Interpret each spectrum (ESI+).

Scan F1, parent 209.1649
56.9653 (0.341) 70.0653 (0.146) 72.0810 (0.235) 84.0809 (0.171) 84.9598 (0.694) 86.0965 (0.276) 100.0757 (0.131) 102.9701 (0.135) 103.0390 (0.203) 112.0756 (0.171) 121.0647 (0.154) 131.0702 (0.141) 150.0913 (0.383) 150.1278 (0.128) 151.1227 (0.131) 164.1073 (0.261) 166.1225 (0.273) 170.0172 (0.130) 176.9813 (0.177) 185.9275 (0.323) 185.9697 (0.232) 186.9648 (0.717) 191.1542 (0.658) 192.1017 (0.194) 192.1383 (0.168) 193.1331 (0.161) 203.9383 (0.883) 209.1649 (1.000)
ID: Ion formula probably C12H21N2O+. A better scan would help confirm this. Eluted at 1.3 min.

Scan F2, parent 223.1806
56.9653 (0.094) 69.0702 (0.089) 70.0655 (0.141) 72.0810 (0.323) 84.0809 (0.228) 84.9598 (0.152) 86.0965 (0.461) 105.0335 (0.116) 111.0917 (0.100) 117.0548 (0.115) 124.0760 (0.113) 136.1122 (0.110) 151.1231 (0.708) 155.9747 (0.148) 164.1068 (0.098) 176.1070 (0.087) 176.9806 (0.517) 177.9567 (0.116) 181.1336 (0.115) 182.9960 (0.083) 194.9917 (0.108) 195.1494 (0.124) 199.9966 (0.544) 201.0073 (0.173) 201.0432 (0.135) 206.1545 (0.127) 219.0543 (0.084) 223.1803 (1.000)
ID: Ion formula probably C13H23N2O+. This spectrum alone may not be enough to confirm it. Eluted at 1.3 min.
Peak assignments: 69.0702: C5H9+; 70.0655: C4H8N+; 72.0810: C4H10N+; 84.0809: C5H10N+; 86.0965: C5H12N+; 105.0335: C7H5O+; 111.0917: C6H11N2+; 124.0760: C7H10NO+; 136.1122: C9H14N+; 151.1231: C9H15N2+; 164.1068: C10H14NO+; 181.1336: C10H17N2O+; 195.1494: C11H19N2O+; 206.1545: C13H20NO+; 223.1803: C13H23N2O+ (precursor)

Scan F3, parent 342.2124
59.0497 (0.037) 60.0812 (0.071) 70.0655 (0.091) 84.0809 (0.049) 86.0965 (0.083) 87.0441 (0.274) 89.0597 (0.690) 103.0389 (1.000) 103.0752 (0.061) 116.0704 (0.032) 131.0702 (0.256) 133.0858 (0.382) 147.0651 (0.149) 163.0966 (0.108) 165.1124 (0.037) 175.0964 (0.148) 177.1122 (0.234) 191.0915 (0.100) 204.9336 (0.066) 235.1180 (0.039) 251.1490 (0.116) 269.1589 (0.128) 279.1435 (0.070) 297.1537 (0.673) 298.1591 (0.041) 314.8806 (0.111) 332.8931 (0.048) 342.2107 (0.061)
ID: [M+NH4]+ of C14H28O8; a weak lead is CCOC(=O)COCCOCCOCCOCCOCCO or something close to it. Eluted at 1.3 min.
Possible structures for C14H28O8 [M+NH4]+ (probability): CCOC(=O)COCCOCCOCCOCCOCCO 0.42; something else 0.58
Peak assignments: 87.0441: C4H7O2+; 89.0597: C4H9O2+; 103.0389: C4H7O3+; 103.0752: C5H11O2+; 131.0702: C6H11O3+; 147.0651: C6H11O4+; 163.0966: C7H15O4+; 175.0964: C8H15O4+; 177.1122: C8H17O4+; 251.1490: C11H23O6+; 269.1589: C11H25O7+; 279.1435: C12H23O7+; 297.1537: C12H25O8+; 342.2107: C14H32NO8+ (precursor)

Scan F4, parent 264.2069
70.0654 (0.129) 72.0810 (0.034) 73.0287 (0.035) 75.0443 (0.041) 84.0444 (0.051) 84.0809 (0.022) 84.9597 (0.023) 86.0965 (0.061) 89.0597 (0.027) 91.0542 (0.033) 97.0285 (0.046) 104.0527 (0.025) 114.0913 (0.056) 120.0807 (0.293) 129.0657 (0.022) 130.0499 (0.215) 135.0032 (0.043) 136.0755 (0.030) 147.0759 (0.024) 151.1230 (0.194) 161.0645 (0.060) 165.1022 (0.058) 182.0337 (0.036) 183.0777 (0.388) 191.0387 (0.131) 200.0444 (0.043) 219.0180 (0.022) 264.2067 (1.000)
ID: Fragments with one fitting formula: 165.1022 C9H13N2O+, 151.1230 C9H15N2+, 136.0755 C8H10NO+, 120.0807 C8H10N+, 114.0913 C6H12NO+, 91.0542 C7H7+, 86.0965 C5H12N+, 84.0809 C5H10N+, 84.0444 C4H6NO+, 72.0810 C4H10N+, 70.0654 C4H8N+. Possible markers: 120.0807 (phenylalanine immonium), 86.0965 (leucine or isoleucine immonium), 70.0654 (proline immonium). Eluted at 1.3 min.

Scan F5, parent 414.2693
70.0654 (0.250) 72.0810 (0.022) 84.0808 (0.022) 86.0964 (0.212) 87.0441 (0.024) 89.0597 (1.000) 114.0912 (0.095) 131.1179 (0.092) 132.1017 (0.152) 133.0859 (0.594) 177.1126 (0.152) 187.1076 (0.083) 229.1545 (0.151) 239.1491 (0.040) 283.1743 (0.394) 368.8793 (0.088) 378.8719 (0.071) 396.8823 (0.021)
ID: Ion formula probably C18H40NO9+. This spectrum alone may not be enough to confirm it. Eluted at 1.4 min.
Peak assignments: 89.0597: C4H9O2+; 177.1126: C8H17O4+; 239.1491: C10H23O6+; 283.1743: C12H27O7+

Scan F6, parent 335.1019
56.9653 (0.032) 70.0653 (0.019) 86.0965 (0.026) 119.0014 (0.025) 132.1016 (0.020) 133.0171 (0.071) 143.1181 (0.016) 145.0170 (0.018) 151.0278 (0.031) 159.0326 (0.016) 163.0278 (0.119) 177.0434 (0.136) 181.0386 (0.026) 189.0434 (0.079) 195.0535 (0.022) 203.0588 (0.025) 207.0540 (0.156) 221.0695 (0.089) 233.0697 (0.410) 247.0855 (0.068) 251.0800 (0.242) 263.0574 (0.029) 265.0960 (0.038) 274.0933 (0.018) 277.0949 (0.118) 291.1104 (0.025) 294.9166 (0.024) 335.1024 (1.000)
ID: Likely metal adduct ion. Eluted at 1.4 min.

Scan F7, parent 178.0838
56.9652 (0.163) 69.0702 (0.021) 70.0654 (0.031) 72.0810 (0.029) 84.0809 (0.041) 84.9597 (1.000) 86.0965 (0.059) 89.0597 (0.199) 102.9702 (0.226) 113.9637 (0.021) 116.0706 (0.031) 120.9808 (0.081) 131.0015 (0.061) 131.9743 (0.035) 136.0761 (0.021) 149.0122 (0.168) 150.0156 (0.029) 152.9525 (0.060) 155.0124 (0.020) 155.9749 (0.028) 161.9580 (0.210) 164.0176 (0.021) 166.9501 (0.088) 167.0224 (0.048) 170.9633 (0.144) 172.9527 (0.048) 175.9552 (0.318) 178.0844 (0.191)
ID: Ion formula C8H13NNaO2+; adduct and structure open. Another ion of the same compound would help confirm this. Some main peaks are unassigned, so the spectrum may be mixed. Eluted at 1.4 min.

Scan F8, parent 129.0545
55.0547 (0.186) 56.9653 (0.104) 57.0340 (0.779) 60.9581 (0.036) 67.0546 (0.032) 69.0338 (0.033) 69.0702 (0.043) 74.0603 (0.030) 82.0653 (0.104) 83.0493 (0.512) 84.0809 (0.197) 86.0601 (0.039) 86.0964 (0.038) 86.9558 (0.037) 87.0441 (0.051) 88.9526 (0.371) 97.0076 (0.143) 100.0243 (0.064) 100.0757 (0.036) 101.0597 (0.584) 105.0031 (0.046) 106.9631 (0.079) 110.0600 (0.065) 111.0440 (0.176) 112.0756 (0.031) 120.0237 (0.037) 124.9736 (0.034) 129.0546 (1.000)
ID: Precursor loses H2O to 111.0440, CO to 101.0597, CH2O2 to 83.0493, C2H2O3 to 55.0547. Fragments with one fitting formula: 111.0440 C6H7O2+, 101.0597 C5H9O2+, 87.0441 C4H7O2+, 83.0493 C5H7O+, 69.0702 C5H9+, 57.0340 C3H5O+, 55.0547 C4H7+. Eluted at 1.4 min.

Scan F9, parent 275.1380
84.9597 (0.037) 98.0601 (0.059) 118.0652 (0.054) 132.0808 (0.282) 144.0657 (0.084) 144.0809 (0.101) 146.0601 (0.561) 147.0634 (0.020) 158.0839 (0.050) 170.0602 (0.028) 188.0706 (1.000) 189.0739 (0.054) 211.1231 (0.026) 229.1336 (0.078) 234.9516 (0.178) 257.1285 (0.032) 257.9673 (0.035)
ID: [M+H]+ of C15H18N2O3; a weak lead is 3-(1H-indol-3-yl)-2-(2-methylpropanamido)propanoic acid, CC(C)C(=O)NC(Cc1c[nH]c2ccccc12)C(=O)O or something close to it. Likely class: Indoles and derivatives. Eluted at 1.5 min.
Peak assignments: 98.0601: C5H8NO+; 118.0652: C8H8N+; 132.0808: C9H10N+; 144.0657: C6H10NO3+; 144.0809: C10H10N+; 146.0601: C9H8NO+; 188.0706: C11H10NO2+; 229.1336: C14H17N2O+

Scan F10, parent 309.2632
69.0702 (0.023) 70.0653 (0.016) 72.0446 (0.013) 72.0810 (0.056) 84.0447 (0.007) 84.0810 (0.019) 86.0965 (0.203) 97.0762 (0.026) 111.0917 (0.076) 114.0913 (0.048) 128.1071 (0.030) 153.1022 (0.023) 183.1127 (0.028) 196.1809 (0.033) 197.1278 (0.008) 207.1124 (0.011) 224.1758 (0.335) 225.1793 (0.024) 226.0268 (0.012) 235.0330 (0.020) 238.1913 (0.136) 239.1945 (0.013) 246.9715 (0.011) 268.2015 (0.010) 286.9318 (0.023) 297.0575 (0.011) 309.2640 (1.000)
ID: Fragments with one fitting formula: 153.1022 C8H13N2O+, 128.1071 C7H14NO+, 114.0913 C6H12NO+, 111.0917 C6H11N2+, 97.0762 C5H9N2+, 86.0965 C5H12N+, 84.0810 C5H10N+, 72.0810 C4H10N+, 69.0702 C5H9+. Possible markers: 86.0965 (leucine or isoleucine immonium). Eluted at 1.5 min.

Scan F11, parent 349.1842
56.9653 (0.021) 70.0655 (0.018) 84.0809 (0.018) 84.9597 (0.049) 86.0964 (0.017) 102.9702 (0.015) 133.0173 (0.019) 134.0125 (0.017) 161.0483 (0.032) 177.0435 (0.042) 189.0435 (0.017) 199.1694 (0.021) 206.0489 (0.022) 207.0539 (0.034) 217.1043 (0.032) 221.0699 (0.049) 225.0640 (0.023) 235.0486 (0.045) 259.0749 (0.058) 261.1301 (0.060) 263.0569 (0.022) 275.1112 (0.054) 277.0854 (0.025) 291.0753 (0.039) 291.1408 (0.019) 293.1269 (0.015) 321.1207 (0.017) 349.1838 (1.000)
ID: Likely calcium adduct ion: CaC14H33N2O3S+. Eluted at 1.6 min.

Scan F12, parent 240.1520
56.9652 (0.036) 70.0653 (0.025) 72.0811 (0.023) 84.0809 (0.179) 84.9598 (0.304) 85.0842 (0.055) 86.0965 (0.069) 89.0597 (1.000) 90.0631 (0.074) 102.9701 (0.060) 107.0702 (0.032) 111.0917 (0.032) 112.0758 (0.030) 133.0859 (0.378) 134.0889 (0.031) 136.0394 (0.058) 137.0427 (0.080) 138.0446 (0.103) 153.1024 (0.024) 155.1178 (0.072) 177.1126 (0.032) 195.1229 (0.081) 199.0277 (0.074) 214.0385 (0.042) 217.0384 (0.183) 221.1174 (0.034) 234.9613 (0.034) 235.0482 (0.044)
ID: Fragments with one fitting formula: 86.0965 C5H12N+, 84.0809 C5H10N+. Possible markers: 84.0809 (lysine or pipecolate immonium). Eluted at 1.6 min.

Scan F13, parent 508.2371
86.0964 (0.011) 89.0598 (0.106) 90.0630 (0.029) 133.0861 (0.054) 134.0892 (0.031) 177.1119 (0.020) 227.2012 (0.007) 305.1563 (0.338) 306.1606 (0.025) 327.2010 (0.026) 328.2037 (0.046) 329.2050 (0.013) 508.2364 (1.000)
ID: Ion C20H39NNaO12+, likely [M+Na]+ of C20H39NO12; structure open. Eluted at 1.6 min.
Possible structures for C20H39NO12 [M+Na]+ (probability): CC(=O)NC1C(OCCOCCOCCOCCOCCOCCO)OC(CO)C(O)C1O (in silico) 0.21; something else 0.79
Peak assignments: 89.0598: C4H9O2+; 177.1119: C8H17O4+; 305.1563: C12H26NaO7+; 327.2010: C14H31O8+; 508.2364: C20H39NNaO12+ (precursor)

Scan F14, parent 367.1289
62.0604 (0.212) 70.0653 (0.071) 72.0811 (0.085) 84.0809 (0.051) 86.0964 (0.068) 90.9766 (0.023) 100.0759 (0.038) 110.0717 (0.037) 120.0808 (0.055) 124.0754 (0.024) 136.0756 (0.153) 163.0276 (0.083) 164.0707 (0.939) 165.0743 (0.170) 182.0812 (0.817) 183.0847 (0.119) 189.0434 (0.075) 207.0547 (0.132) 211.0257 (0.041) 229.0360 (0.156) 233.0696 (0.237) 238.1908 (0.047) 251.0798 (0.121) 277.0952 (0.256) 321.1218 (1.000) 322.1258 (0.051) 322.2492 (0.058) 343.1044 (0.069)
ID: Ion formula probably C20H19N2O5+. Eluted at 1.6 min.
Peak assignments: 62.0604: C2H8NO+; 70.0653: C4H8N+; 72.0811: C4H10N+; 84.0809: C5H10N+; 120.0808: C8H10N+; 136.0756: C8H10NO+; 164.0707: C9H10NO2+; 182.0812: C9H12NO3+; 207.0547: C13H7N2O+; 229.0360: C12H7NO4+•; 251.0798: C12H13NO5+•; 277.0952: C14H15NO5+•

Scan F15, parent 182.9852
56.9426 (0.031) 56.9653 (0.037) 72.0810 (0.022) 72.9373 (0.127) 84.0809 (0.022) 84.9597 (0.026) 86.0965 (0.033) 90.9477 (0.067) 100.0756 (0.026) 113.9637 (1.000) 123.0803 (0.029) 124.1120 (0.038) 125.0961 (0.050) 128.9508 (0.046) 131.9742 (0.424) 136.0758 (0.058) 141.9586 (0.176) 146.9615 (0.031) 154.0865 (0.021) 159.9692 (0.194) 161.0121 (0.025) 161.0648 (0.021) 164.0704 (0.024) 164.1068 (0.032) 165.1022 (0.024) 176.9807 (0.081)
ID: Likely inorganic or metal-containing ion. Eluted at 1.6 min.

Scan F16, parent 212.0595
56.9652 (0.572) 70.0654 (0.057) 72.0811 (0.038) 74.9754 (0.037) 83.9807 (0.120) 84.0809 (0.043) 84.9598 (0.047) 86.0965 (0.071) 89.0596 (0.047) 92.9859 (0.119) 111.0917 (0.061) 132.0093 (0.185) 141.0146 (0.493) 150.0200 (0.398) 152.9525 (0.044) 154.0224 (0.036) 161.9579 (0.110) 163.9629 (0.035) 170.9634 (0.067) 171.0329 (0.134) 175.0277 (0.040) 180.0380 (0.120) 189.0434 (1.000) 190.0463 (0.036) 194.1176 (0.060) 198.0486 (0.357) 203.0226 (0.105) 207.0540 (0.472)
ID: Fragments with one fitting formula: 111.0917 C6H11N2+, 86.0965 C5H12N+, 70.0654 C4H8N+. Eluted at 1.6 min.

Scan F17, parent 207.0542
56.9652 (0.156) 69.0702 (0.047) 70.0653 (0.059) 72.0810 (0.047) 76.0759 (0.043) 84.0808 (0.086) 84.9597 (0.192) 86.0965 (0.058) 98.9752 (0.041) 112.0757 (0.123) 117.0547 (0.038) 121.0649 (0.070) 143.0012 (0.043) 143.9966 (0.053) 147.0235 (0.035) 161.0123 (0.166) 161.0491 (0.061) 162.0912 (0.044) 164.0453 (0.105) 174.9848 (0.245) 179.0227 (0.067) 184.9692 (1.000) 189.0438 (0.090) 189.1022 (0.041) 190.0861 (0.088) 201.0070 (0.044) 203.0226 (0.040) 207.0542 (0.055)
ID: Likely calcium adduct ion: CaC6H15O5+. Eluted at 1.6 min.

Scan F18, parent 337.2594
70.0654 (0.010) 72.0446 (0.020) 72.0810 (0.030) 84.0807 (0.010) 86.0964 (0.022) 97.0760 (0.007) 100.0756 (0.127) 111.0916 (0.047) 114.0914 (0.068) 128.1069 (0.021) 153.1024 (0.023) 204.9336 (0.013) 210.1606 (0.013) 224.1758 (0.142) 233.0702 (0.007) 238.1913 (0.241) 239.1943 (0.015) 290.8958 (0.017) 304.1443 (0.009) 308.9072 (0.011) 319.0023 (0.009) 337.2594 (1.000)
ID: Ion formula probably C18H33N4O2+. Eluted at 1.6 min.
Possible structures for C18H32N4O2 [M+H]+ (probability): CC(=O)N1CCC(N2CCN3C(CN(C(C)=O)CC3(C)C)C2)CC1 0.46; something else 0.54
Peak assignments: 70.0654: C4H8N+; 72.0446: C3H6NO+; 72.0810: C4H10N+; 84.0807: C5H10N+; 86.0964: C5H12N+; 100.0756: C5H10NO+; 111.0916: C6H11N2+; 114.0914: C6H12NO+; 128.1069: C7H14NO+; 153.1024: C8H13N2O+; 210.1606: C11H20N3O+; 224.1758: C12H22N3O+; 238.1913: C13H24N3O+; 337.2594: C18H33N4O2+ (precursor)

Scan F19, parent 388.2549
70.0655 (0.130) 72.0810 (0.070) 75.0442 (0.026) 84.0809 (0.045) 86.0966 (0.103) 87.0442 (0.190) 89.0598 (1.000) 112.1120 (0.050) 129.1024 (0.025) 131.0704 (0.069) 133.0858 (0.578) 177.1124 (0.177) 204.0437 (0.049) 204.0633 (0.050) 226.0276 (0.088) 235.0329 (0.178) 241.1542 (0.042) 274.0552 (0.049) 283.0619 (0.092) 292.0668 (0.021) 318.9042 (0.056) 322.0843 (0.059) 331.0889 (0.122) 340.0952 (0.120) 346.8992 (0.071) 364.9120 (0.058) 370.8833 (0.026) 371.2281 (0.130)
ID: Likely Octaethylene glycol, OCCOCCOCCOCCOCCOCCOCCOCCO (C16H34O9, [M+NH4]+). A better scan would help confirm this. Eluted at 1.7 min.
Possible structures for C16H34O9 [M+NH4]+ (probability): Octaethylene glycol, OCCOCCOCCOCCOCCOCCOCCOCCO 0.77; something else 0.23
Peak assignments: 87.0442: C4H7O2+; 89.0598: C4H9O2+ (piece *CCOCCO); 131.0704: C6H11O3+; 177.1124: C8H17O4+ (piece *CCOCCOCCOCCO); 371.2281: C16H35O9+

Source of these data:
Species: Homo sapiens
Acquired on: Q Exactive
Study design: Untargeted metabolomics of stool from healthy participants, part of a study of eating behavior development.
Sample metadata: extract: ethanol-water (9:1); method: C18 RP-UHPLC, Q Exactive, positive mode; material: stool; clinical group: healthy
Study: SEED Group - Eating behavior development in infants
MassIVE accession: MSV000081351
